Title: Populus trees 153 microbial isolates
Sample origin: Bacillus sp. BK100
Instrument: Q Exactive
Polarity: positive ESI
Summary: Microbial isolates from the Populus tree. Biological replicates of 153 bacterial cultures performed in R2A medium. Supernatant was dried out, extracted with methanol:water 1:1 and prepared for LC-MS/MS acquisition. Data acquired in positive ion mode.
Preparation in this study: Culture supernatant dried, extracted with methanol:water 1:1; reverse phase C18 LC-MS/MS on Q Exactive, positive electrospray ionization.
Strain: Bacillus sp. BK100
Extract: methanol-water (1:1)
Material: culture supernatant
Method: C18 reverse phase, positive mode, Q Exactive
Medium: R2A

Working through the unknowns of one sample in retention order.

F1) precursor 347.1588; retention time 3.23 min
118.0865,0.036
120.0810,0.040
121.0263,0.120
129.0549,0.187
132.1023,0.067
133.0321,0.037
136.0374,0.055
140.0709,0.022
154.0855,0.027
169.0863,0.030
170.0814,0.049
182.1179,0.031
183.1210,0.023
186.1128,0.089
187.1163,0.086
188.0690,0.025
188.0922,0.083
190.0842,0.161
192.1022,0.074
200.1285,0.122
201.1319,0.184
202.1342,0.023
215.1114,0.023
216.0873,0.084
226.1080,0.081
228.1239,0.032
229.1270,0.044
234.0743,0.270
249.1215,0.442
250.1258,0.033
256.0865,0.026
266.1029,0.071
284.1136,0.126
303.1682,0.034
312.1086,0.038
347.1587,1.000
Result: Ion C16H24N2NaO5+, likely [M+Na]+ of C16H24N2O5; structure open.
Peak formulas, by exact mass: 347.1587 C16H24N2NaO5+ precursor | 303.1682 C15H24N2NaO3+ (CO2 lost) | 266.1029 C13H16NO5+ (C3H8NNa lost) | 249.1215 C11H18N2NaO3+ (C5H6O2 lost) | 234.0743 C10H13NNaO4+ | 228.1239 C11H18NO4+ | 226.1080 C11H16NO4+ | 216.0873 C9H14NO5+ | 200.1285 C10H18NO3+ | 192.1022 C11H14NO2+ | 190.0842 C9H13NNaO2+ | 188.0922 C8H14NO4+ | 188.0690 C9H11NNaO2+ | 186.1128 C9H16NO3+ | 182.1179 C10H16NO2+ | 170.0814 C8H12NO3+ | 169.0863 C9H13O3+ | 154.0855 C8H12NO2+ | 140.0709 C7H10NO2+ | 136.0374 C5H7NNaO2+ | 132.1023 C6H14NO2+ | 129.0549 C6H9O3+ | 121.0263 C5H6NaO2+ | 118.0865 C5H12NO2+

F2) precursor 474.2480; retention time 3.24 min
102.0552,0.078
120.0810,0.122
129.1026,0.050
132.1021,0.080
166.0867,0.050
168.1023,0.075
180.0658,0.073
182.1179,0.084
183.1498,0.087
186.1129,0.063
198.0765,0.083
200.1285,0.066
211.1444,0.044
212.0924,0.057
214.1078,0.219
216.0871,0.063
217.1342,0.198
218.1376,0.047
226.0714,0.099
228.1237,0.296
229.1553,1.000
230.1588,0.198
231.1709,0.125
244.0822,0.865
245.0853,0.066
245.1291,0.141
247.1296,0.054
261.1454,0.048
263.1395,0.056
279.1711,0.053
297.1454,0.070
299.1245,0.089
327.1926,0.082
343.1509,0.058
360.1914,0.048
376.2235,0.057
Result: Low-mass fragments fit 168.1023 C9H14NO2+, 132.1021 C6H14NO2+, 102.0552 C4H8NO2+. Formula: undetermined. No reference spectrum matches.

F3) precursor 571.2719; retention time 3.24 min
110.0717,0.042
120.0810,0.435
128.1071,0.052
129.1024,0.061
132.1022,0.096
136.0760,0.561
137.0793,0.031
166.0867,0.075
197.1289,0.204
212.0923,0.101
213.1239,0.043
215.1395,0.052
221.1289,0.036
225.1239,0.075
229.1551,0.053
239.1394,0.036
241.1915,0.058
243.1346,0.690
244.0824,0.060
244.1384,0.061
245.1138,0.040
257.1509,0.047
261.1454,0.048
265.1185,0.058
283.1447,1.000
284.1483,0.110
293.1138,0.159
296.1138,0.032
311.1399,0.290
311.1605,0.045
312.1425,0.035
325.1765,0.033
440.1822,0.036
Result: Low-mass fragments fit 166.0867 C9H12NO2+, 136.0760 C8H10NO+, 132.1022 C6H14NO2+, 128.1071 C7H14NO+. Commonly read as 136.0760 (tyrosine immonium), though other structures fit. Formula: undetermined. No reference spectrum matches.

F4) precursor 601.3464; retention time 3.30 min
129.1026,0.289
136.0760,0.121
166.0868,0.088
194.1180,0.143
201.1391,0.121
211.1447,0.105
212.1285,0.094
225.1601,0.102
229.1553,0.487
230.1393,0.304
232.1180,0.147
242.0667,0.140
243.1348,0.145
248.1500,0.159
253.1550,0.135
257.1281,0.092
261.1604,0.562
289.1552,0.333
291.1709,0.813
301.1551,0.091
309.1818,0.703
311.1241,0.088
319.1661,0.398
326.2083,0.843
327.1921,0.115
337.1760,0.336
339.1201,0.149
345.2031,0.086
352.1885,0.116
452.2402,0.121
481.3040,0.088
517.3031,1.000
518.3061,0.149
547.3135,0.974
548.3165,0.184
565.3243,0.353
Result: Ion C28H49N4O10+, likely [M+H]+ of C28H48N4O10; structure open.
Peak formulas, by exact mass: 565.3243 C28H45N4O8+ (2 H2O lost) | 547.3135 C28H43N4O7+ (3 H2O lost) | 452.2402 C22H34N3O7+ | 352.1885 C19H28O6+• | 345.2031 C16H29N2O6+ | 339.1201 C15H19N2O7+ | 337.1760 C17H25N2O5+ | 327.1921 C16H27N2O5+ | 326.2083 C16H28N3O4+ | 319.1661 C17H23N2O4+ | 311.1241 C14H19N2O6+ | 309.1818 C16H25N2O4+ | 301.1551 C17H21N2O3+ | 291.1709 C16H23N2O3+ | 289.1552 C16H21N2O3+ | 261.1604 C15H21N2O2+ | 257.1281 C15H17N2O2+ | 253.1550 C13H21N2O3+ | 248.1500 C11H22NO5+ | 243.1348 C11H19N2O4+ | 242.0667 C10H12NO6+ | 232.1180 C10H18NO5+ | 230.1393 C11H20NO4+ | 229.1553 C11H21N2O3+ | 225.1601 C12H21N2O2+ | 212.1285 C11H18NO3+ | 211.1447 C11H19N2O2+ | 201.1391 C13H17N2+ | 194.1180 C11H16NO2+ | 166.0868 C9H12NO2+ | 136.0760 C8H10NO+

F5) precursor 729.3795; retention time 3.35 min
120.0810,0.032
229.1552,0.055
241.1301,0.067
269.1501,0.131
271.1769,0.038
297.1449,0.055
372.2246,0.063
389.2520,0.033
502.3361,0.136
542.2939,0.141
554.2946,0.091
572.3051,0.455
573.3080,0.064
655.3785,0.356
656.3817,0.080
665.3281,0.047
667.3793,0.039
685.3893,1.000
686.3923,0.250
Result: Losses from the precursor: CO2 to 685.3893, C2H2O3 to 655.3785. Formula: undetermined. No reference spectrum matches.

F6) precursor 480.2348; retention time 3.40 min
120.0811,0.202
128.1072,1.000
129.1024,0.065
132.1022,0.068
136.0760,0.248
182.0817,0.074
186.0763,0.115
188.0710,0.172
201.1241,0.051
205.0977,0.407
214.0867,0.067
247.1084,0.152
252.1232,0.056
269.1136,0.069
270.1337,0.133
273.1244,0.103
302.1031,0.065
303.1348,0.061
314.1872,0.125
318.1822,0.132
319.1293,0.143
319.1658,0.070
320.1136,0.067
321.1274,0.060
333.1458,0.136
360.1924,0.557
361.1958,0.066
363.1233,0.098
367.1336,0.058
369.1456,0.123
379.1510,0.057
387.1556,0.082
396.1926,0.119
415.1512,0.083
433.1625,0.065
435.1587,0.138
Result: Ion C23H34N3O8+, likely [M+H]+ of C23H33N3O8; structure open.
Peak formulas, by exact mass: 396.1926 C22H26N3O4+ (CH8O4 lost) | 387.1556 C20H23N2O6+ (C3H11NO2 lost) | 379.1510 C18H23N2O7+ | 369.1456 C20H21N2O5+ | 360.1924 C19H26N3O4+ | 333.1458 C17H21N2O5+ | 320.1136 C16H18NO6+ | 319.1658 C17H23N2O4+ | 319.1293 C16H19N2O5+ | 318.1822 C17H24N3O3+ | 314.1872 C18H24N3O2+ | 303.1348 C16H19N2O4+ | 302.1031 C16H16NO5+ | 273.1244 C15H17N2O3+ | 270.1337 C13H20NO5+ | 269.1136 C12H17N2O5+ | 252.1232 C13H18NO4+ | 247.1084 C13H15N2O3+ | 214.0867 C13H12NO2+ | 205.0977 C11H13N2O2+ | 201.1241 C9H17N2O3+ | 188.0710 C11H10NO2+ | 186.0763 C8H12NO4+ | 182.0817 C9H12NO3+ | 136.0760 C8H10NO+ | 132.1022 C6H14NO2+ | 128.1072 C7H14NO+

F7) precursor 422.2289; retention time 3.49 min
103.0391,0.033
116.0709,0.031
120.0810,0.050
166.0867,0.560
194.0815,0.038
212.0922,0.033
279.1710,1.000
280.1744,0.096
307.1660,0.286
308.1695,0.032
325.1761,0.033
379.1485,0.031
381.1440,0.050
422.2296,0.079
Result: Ion C21H32N3O6+, likely [M+H]+ of C21H31N3O6; structure open.
Peak formulas, by exact mass: 422.2296 C21H32N3O6+ precursor | 307.1660 C16H23N2O4+ | 279.1710 C15H23N2O3+ | 166.0867 C9H12NO2+

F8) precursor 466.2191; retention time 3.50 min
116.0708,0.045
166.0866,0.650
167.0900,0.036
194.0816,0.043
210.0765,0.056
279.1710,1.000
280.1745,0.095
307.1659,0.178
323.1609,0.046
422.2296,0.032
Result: Ion C22H32N3O8+, likely [M+H]+ of C22H31N3O8; structure open. Class: Carboxylic acids and derivatives.
Peak formulas, by exact mass: 323.1609 C16H23N2O5+ | 307.1659 C16H23N2O4+ | 279.1710 C15H23N2O3+ | 210.0765 C10H12NO4+ | 194.0816 C10H12NO3+ | 166.0866 C9H12NO2+ | 116.0708 C5H10NO2+

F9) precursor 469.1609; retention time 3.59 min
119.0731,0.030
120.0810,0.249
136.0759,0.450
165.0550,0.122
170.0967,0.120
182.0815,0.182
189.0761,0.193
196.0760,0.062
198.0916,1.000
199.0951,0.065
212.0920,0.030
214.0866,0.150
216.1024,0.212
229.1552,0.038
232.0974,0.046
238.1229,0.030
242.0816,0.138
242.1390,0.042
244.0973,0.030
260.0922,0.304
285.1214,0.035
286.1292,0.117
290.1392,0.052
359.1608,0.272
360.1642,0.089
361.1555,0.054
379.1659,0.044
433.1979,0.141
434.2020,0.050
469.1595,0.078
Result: Best ion formula, uncertain: C24H25N2O8+.
Peak formulas, by exact mass: 469.1595 C24H25N2O8+ precursor | 379.1659 C22H23N2O4+ (C2H2O4 lost) | 361.1555 C22H21N2O3+ | 290.1392 C16H20NO4+ | 260.0922 C14H14NO4+ | 242.0816 C14H12NO3+ | 232.0974 C13H14NO3+ | 216.1024 C13H14NO2+ | 214.0866 C13H12NO2+ | 198.0916 C13H12NO+ | 196.0760 C13H10NO+ | 189.0761 C8H13O5+ | 182.0815 C9H12NO3+ | 170.0967 C12H12N+ | 165.0550 C9H9O3+ | 136.0759 C8H10NO+

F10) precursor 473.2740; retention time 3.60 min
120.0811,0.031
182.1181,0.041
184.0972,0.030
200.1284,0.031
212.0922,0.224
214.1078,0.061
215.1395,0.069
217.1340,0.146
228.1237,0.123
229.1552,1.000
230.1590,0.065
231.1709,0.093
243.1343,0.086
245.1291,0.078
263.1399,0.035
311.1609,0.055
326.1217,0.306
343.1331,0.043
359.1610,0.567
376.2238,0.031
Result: Best ion formula, uncertain: C25H37N4O5+. A better scan would help confirm this.
Peak formulas, by exact mass: 359.1610 C19H23N2O5+ | 311.1609 C15H23N2O5+ | 245.1291 C14H17N2O2+ | 243.1343 C11H19N2O4+ | 231.1709 C11H23N2O3+ | 229.1552 C11H21N2O3+ | 228.1237 C11H18NO4+ | 217.1340 C13H17N2O+ | 215.1395 C10H19N2O3+ | 214.1078 C10H16NO4+ | 212.0922 C10H14NO4+ | 182.1181 C10H16NO2+

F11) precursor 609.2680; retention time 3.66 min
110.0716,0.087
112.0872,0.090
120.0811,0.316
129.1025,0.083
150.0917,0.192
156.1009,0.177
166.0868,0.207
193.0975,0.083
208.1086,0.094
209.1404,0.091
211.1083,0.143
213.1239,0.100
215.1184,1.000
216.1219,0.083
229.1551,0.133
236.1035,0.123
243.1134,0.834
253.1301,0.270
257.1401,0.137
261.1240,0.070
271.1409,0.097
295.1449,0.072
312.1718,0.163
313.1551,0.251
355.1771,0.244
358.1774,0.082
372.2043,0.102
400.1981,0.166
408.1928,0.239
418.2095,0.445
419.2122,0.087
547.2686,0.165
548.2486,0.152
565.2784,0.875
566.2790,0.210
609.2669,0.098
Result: Losses from the precursor: CO2 to 565.2784. Low-mass fragments fit 166.0868 C9H12NO2+, 150.0917 C9H12NO+, 112.0872 C5H10N3+, 110.0716 C5H8N3+. Formula: undetermined. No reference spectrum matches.

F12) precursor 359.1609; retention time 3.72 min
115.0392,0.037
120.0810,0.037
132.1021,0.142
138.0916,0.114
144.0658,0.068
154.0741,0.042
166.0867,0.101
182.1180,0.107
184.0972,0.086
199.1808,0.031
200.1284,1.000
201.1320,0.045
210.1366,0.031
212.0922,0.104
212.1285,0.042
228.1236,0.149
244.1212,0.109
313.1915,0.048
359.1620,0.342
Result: Best ion formula, uncertain: C19H23N2O5+.
Peak formulas, by exact mass: 359.1620 C19H23N2O5+ precursor | 244.1212 C14H16N2O2+• | 228.1236 C11H18NO4+ | 212.1285 C11H18NO3+ | 212.0922 C10H14NO4+ | 200.1284 C10H18NO3+ | 184.0972 C9H14NO3+ | 182.1180 C10H16NO2+ | 166.0867 C9H12NO2+ | 144.0658 C6H10NO3+ | 138.0916 C8H12NO+ | 132.1021 C6H14NO2+

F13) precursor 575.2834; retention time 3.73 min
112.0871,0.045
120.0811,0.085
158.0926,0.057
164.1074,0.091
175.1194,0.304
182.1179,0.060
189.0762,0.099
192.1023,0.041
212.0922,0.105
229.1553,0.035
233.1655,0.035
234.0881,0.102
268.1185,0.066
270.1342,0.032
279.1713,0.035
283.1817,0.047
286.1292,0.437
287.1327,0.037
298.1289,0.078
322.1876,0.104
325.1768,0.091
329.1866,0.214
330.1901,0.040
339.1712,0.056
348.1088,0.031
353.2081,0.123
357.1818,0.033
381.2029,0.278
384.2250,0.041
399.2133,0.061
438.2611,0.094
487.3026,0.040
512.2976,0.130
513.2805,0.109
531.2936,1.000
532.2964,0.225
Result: Losses from the precursor: CO2 to 531.2936. Low-mass fragments fit 164.1074 C10H14NO+, 158.0926 C6H12N3O2+. Tentative formulas, best first: C27H39N6O8+ 0.10. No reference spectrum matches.

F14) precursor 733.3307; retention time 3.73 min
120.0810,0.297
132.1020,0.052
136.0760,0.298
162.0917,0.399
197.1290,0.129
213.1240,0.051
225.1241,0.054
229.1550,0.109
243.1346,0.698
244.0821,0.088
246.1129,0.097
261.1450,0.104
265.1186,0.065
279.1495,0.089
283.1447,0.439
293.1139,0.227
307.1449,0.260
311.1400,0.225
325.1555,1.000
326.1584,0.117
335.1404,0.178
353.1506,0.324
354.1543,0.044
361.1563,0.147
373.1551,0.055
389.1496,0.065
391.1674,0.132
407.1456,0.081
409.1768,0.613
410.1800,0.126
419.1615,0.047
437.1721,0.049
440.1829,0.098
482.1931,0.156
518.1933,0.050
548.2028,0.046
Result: Best ion formula, uncertain: C36H45N8O9+. Another ion of the same compound would help confirm this.
Peak formulas, by exact mass: 548.2028 C29H30N3O8+ | 518.1933 C28H28N3O7+ | 389.1496 C23H21N2O4+ | 373.1551 C23H21N2O3+ | 361.1563 C22H21N2O3+ | 335.1404 C20H19N2O3+ | 325.1555 C19H21N2O3+ | 311.1400 C18H19N2O3+ | 307.1449 C19H19N2O2+ | 283.1447 C17H19N2O2+ | 279.1495 C18H19N2O+ | 265.1186 C13H17N2O4+ | 261.1450 C11H21N2O5+ | 246.1129 C14H16NO3+ | 244.0821 C10H14NO6+ | 229.1550 C11H21N2O3+ | 225.1241 C11H17N2O3+ | 213.1240 C10H17N2O3+ | 197.1290 C10H17N2O2+ | 162.0917 C10H12NO+ | 136.0760 C8H10NO+ | 132.1020 C6H14NO2+

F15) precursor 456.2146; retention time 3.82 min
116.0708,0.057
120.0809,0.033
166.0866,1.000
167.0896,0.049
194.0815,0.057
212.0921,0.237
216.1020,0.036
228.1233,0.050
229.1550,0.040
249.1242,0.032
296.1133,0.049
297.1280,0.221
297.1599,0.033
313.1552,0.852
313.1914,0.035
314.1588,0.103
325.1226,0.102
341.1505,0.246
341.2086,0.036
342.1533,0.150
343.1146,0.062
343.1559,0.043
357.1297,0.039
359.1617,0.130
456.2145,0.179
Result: Best ion formula, uncertain: C19H35N3NaO6S+. Another ion of the same compound would help confirm this.
Peak formulas, by exact mass: 456.2145 C19H35N3NaO6S+ precursor | 359.1617 C14H28N2NaO5S+ (C5H7NO lost) | 341.1505 C14H26N2NaO4S+ | 313.1552 C13H26N2NaO3S+ | 228.1233 C11H18NO4+ | 212.0921 C10H14NO4+ | 194.0815 C10H12NO3+ | 166.0866 C9H12NO2+ | 116.0708 C5H10NO2+

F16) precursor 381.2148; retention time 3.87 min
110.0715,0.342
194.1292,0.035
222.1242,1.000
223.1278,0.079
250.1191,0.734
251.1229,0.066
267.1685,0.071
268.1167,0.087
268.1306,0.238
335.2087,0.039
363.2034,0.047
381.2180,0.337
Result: Ion C18H29N4O5+, likely [M+H]+ of C18H28N4O5; structure open. Class: Carboxylic acids and derivatives. A better scan would help confirm this.
Peak formulas, by exact mass: 381.2180 C18H29N4O5+ precursor | 363.2034 C18H27N4O4+ (H2O lost) | 268.1306 C14H20O5+• | 250.1191 C12H16N3O3+ | 222.1242 C11H16N3O2+ | 110.0715 C5H8N3+
